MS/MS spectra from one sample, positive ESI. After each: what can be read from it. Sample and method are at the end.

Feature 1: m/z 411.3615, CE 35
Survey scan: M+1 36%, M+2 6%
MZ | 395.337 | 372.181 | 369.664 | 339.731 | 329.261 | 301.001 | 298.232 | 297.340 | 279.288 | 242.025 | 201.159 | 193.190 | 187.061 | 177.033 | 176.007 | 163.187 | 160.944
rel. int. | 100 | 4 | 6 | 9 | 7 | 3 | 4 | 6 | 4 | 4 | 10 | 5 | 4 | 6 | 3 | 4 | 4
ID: Ion formula probably C29H47O+. This scan alone may not settle the call. Much of the strong signal is not assigned to this ion. Retention 25.4 min.

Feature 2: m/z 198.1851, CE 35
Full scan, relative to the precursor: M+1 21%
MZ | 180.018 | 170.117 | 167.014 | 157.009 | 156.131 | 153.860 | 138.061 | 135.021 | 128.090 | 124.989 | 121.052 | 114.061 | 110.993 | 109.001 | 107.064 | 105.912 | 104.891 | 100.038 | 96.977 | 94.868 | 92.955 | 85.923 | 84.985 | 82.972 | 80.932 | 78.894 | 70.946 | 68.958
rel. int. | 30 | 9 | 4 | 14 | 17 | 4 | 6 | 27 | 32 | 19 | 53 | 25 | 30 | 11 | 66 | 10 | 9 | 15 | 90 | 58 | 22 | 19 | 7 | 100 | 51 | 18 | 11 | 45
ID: Ion formula probably C12H24NO+. Much of the strong signal is not assigned to this ion. Retention 25.5 min.

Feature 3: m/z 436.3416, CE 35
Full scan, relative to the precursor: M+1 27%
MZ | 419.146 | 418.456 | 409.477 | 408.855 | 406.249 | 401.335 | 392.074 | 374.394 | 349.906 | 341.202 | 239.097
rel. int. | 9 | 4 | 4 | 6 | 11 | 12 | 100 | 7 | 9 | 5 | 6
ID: Ion formula probably C26H46NO4+. Much of the strong signal is not assigned to this ion. Retention 25.5 min.

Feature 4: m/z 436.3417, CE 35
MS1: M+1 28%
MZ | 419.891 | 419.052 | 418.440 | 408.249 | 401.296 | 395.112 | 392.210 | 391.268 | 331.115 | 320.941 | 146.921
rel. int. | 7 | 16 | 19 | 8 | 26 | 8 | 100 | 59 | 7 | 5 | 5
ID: Ion formula probably C26H46NO4+. Much of the strong signal is not assigned to this ion. Retention 25.6 min.

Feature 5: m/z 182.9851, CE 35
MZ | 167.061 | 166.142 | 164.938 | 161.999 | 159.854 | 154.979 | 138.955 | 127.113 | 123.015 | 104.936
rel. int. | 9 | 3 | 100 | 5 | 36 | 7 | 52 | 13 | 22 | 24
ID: Reads as inorganic or metal-containing ion. (p = 0.65). Retention 25.6 min.

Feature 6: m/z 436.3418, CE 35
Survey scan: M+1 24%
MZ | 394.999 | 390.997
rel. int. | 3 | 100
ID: Ion formula probably C26H46NO4+. Much of the strong signal is not assigned to this ion. Retention 25.7 min.

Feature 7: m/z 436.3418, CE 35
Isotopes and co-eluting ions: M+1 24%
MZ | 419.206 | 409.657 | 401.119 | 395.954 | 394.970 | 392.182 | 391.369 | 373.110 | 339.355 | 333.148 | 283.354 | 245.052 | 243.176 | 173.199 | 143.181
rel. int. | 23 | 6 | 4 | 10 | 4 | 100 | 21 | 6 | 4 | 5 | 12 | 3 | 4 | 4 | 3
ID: Ion formula probably C26H46NO4+. Much of the strong signal is not assigned to this ion. Retention 25.7 min.

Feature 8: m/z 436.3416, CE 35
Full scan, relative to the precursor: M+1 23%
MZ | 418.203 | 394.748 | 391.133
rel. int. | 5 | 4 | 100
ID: Ion formula probably C26H46NO4+. Much of the strong signal is not assigned to this ion. Retention 25.7 min.

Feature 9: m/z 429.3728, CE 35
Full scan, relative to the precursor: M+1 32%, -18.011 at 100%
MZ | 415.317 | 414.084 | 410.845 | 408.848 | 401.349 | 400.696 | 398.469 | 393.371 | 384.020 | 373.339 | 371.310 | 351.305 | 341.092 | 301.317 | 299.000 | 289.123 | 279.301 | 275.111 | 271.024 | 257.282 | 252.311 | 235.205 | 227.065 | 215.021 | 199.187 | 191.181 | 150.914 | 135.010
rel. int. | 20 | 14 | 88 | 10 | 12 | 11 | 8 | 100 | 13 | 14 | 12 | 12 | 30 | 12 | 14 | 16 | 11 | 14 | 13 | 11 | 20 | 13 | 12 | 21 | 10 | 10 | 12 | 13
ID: Ion formula probably C29H49O2+. Much of the strong signal is not assigned to this ion. Retention 25.8 min.

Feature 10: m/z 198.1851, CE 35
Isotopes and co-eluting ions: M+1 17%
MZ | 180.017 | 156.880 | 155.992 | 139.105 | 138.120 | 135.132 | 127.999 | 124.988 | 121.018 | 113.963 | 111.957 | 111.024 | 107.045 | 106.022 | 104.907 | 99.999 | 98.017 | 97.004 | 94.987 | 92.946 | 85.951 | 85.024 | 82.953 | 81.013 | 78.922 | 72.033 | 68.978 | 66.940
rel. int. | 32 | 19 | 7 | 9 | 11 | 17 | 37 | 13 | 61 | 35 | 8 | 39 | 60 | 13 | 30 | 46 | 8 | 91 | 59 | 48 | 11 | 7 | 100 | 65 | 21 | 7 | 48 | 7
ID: Ion formula probably C12H24NO+. Much of the strong signal is not assigned to this ion. Retention 25.8 min.

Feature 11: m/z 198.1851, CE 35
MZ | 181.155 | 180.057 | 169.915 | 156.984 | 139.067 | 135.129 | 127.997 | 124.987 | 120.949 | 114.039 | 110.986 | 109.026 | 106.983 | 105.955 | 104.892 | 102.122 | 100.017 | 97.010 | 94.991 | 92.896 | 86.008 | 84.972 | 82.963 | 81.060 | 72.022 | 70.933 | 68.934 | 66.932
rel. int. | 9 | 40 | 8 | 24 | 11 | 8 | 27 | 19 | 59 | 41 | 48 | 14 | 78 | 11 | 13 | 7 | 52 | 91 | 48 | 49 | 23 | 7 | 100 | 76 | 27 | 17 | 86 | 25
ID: Ion formula probably C12H24NO+. Much of the strong signal is not assigned to this ion. Retention 25.9 min.

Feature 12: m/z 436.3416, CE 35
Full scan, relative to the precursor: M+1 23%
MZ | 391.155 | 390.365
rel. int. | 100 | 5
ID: Ion formula probably C26H46NO4+. Much of the strong signal is not assigned to this ion. Retention 26.2 min.

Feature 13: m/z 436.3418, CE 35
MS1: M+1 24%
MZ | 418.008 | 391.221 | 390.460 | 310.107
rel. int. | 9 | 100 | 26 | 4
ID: Ion formula probably C26H46NO4+. Much of the strong signal is not assigned to this ion. Retention 26.2 min.

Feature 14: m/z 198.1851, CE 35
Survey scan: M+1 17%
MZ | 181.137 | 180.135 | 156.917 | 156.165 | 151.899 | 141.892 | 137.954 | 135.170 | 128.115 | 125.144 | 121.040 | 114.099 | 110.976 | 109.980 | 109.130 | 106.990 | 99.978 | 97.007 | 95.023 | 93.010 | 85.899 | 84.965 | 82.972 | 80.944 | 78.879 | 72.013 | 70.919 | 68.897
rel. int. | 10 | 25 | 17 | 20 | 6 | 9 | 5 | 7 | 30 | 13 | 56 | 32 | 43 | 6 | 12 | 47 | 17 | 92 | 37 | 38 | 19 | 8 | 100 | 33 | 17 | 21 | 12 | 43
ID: Ion formula probably C12H24NO+. Much of the strong signal is not assigned to this ion. Retention 26.3 min.

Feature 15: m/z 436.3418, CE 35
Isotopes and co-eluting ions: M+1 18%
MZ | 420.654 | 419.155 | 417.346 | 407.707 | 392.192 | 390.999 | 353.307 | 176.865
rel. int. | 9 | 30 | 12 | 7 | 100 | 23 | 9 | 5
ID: Ion formula probably C26H46NO4+. Much of the strong signal is not assigned to this ion. Retention 26.3 min.

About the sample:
Instrument: LTQ-FT (Thermo Fisher Scientific)
Run details: blank injection
Title: LC-MS analysis of parsley
